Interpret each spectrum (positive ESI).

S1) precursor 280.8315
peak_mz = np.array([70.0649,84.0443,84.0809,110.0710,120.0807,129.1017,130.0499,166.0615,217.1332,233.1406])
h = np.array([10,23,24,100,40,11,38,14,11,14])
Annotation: Small ions: 70.0649 C4H8N+. RT 2.5 min.

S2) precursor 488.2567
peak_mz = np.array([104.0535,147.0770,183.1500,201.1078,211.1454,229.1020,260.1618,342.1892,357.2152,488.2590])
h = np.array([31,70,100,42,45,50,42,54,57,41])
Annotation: No annotation. RT 2.5 min.

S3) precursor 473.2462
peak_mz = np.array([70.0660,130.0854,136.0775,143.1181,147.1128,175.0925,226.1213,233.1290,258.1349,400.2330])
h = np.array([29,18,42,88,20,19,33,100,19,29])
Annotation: Small ions: 130.0854 C6H12NO2+. RT 2.5 min.

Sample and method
Sample origin: Mus musculus
Instrument: impact
Run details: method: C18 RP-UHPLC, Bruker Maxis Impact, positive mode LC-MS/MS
